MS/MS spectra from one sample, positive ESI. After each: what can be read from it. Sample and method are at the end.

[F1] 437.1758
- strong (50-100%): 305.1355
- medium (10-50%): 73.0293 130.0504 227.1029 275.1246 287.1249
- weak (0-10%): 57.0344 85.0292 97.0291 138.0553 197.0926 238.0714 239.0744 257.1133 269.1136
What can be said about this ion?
C17H29N2O11+; most likely C17H28N2O11 as [M+H]+. No structure assigned. Confidence 0.72. RT = 2.8 min.
Peak formulas, by exact mass: 57.0344: C3H5O+; 73.0293: C3H5O2+; 85.0292: C4H5O2+; 97.0291: C5H5O2+; 130.0504: C5H8NO3+; 138.0553: C7H8NO2+; 197.0926: C9H13N2O3+; 227.1029: C10H15N2O4+; 238.0714: C11H12NO5+; 257.1133: C11H17N2O5+; 269.1136: C12H17N2O5+; 275.1246: C11H19N2O6+; 287.1249: C12H19N2O6+; 305.1355: C12H21N2O7+

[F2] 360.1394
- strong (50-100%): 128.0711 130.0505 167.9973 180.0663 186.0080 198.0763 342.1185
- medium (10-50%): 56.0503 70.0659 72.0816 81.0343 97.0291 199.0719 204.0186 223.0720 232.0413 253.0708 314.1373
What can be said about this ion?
Tentative composition C14H22N3O8+. Confidence 0.72. RT = 2.8 min.
Peak formulas, by exact mass: 56.0503: C3H6N+; 70.0659: C4H8N+; 72.0816: C4H10N+; 81.0343: C5H5O+; 97.0291: C5H5O2+; 128.0711: C6H10NO2+; 130.0505: C5H8NO3+; 180.0663: C9H10NO3+; 198.0763: C9H12NO4+; 199.0719: C8H11N2O4+; 223.0720: C10H11N2O4+; 314.1373: C13H20N3O6+

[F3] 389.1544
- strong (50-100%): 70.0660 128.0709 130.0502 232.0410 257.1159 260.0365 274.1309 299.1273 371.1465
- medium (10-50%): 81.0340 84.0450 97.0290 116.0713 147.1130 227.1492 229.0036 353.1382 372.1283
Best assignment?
Neutral losses: H2O to 371.1465. By mass alone: 147.1130 C6H15N2O2+, 130.0502 C5H8NO3+, 128.0709 C6H10NO2+, 116.0713 C5H10NO2+, 97.0290 C5H5O2+, 84.0450 C4H6NO+, 81.0340 C5H5O+, 70.0660 C4H8N+. Possible markers: 84.0450 (glutamate or glutamine fragment), 70.0660 (proline immonium). No formula scored well. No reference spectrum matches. RT = 2.8 min

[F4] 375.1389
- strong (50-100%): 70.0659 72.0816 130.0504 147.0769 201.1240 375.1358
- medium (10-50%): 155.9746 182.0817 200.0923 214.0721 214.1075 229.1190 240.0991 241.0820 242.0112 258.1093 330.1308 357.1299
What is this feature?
Neutral losses: H2O to 357.1299. By mass alone: 147.0769 C5H11N2O3+, 130.0504 C5H8NO3+, 72.0816 C4H10N+, 70.0659 C4H8N+. Possible markers: 70.0659 (proline immonium). Formula candidates: C14H20N6NaO5+ (score 0.20, explains 89%). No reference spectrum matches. RT = 2.8 min

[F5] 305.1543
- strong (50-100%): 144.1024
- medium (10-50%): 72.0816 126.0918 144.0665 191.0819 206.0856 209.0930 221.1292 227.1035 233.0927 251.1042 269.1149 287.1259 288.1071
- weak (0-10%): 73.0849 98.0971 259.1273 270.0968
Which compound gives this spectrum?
C12H22N3O6+; most likely C12H21N3O6 as [M+H]+. No structure assigned. What was isolated is the M+1 isotope of that ion. Confidence 0.78. RT = 2.8 min

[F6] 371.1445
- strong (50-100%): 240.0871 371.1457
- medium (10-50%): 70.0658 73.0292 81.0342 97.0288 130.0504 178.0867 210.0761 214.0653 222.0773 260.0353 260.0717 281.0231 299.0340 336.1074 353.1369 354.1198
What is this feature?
Tentative composition C16H23N2O8+. A better scan would help confirm this. Confidence 0.77. RT = 2.8 min.
Peak formulas, by exact mass: 70.0658: C4H8N+; 73.0292: C3H5O2+; 81.0342: C5H5O+; 97.0288: C5H5O2+; 130.0504: C5H8NO3+; 178.0867: C10H12NO2+; 210.0761: C10H12NO4+; 222.0773: C11H12NO4+; 240.0871: C11H14NO5+; 353.1369: C16H21N2O7+; 354.1198: C16H20NO8+; 371.1457: precursor

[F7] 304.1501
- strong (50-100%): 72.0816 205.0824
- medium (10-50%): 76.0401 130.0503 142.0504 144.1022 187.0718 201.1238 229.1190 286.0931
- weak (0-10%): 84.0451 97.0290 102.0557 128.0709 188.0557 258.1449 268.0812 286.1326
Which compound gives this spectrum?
[M+H]+ of C12H21N3O6; a weak lead is Val-Glu-Gly, CC(C)C(N)C(=O)NC(CCC(=O)O)C(=O)NCC(=O)O or something close to it. Confidence 0.63. RT = 2.8 min.
Possible structures for C12H21N3O6 [M+H]+ (probability): Val-Glu-Gly, CC(C)C(N)C(=O)NC(CCC(=O)O)C(=O)NCC(=O)O (0.63); not listed (0.37)
Peak formulas, by exact mass: 72.0816: C4H10N+; 76.0401: C2H6NO2+; 84.0451: C4H6NO+; 97.0290: C5H5O2+; 102.0557: C4H8NO2+; 128.0709: C6H10NO2+; 130.0503: C5H8NO3+; 142.0504: C6H8NO3+; 144.1022: C7H14NO2+; 187.0718: C7H11N2O4+; 188.0557: C7H10NO5+; 201.1238: C9H17N2O3+; 205.0824: C7H13N2O5+; 229.1190: C10H17N2O4+

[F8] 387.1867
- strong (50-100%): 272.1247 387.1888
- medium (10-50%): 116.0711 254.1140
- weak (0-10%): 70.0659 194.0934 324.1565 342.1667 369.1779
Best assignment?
C16H27N4O7+; most likely C16H26N4O7 as [M+H]+. No structure assigned. Confidence 0.88. RT = 2.8 min.
Peak formulas, by exact mass: 70.0659: C4H8N+; 116.0711: C5H10NO2+; 194.0934: C9H12N3O2+; 254.1140: C11H16N3O4+; 272.1247: C11H18N3O5+; 324.1565: C15H22N3O5+; 342.1667: C15H24N3O6+; 369.1779: C16H25N4O6+; 387.1888: precursor

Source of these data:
Source given for the study: cereal vinegar sediment (food)
MS platform: Q Exactive HF-X
Study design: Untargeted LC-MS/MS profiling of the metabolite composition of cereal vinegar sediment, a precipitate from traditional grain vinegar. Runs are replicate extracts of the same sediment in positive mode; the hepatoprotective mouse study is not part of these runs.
Extract: 80% methanol
Material: cereal vinegar sediment
Method: positive mode, HSS T3, Q Exactive HF-X
Data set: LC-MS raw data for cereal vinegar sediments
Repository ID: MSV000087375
